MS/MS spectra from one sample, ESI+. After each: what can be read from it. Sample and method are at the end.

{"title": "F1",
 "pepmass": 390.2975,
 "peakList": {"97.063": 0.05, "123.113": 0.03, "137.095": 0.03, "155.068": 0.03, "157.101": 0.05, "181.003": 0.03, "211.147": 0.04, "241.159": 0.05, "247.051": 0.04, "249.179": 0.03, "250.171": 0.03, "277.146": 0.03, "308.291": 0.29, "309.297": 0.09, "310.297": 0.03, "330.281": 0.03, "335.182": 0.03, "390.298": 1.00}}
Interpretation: Low-mass fragments fit 137.095 C9H13O+. No confident formula. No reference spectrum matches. Eluted at 370 s.

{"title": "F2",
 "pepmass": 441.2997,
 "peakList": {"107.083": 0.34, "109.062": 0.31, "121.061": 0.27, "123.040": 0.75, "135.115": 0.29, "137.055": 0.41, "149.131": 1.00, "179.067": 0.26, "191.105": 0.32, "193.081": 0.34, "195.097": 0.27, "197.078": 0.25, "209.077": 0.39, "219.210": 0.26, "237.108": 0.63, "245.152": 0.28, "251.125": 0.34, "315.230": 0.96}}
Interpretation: Best ion formula, uncertain: C28H41O4+. Some main peaks are unassigned, so the spectrum may be mixed. Eluted at 378 s.

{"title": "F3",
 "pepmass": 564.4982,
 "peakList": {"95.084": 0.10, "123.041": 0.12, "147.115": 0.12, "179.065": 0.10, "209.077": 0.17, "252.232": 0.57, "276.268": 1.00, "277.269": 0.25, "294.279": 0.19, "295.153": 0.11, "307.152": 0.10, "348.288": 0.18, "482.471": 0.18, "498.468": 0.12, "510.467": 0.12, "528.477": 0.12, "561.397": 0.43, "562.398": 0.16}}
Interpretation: The ion is C35H66NO4+. Eluted at 452 s.

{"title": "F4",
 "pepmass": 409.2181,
 "peakList": {"97.063": [0.54, "C6H9O+"], "109.064": [1.00, "C7H9O+"], "123.042": 0.22, "123.079": [0.28, "C8H11O+"], "133.100": [0.20, "C10H13+"], "179.103": [0.21, "C9H16NaO2+"], "181.082": [0.27, "C8H14NaO3+"], "183.060": 0.25, "195.096": 0.26, "209.077": [0.26, "C9H14NaO4+"], "223.092": [0.16, "C10H16NaO4+"], "235.127": [0.16, "C12H20NaO3+"], "237.108": [0.42, "C11H18NaO4+"], "277.141": 0.23, "349.195": [0.21, "C18H30NaO5+ loss of C2H4O2"], "351.176": 0.22, "407.235": 0.24, "409.217": [0.37, "C20H34NaO7+ precursor"]}}
Interpretation: Best ion formula, uncertain: C20H34NaO7+. This spectrum alone may not be enough to confirm it. Eluted at 466 s.

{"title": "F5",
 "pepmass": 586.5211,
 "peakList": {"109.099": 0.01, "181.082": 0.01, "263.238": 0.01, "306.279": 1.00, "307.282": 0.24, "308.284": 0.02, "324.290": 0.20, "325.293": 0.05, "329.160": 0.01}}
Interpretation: Best ion formula, uncertain: C38H68NO3+. This scan alone may not settle the call. Eluted at 493 s.

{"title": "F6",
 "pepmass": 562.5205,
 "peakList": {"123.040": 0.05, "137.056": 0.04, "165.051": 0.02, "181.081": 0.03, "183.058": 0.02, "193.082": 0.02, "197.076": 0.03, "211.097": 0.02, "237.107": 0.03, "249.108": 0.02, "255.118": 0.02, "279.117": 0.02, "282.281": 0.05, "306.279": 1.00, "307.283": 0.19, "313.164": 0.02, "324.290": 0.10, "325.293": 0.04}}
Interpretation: Best ion formula, uncertain: C36H68NO3+. This scan alone may not settle the call. Eluted at 526 s.

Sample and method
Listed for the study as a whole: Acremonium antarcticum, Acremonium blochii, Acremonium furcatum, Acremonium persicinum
MS platform: impact HD
Preparation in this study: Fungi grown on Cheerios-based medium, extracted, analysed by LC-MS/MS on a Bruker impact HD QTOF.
Sample metadata: medium: Cheerios-based medium; method: LC-MS/MS, Bruker impact HD
Project: Metabolomic fungi samples grown on a Cheerios-based medium
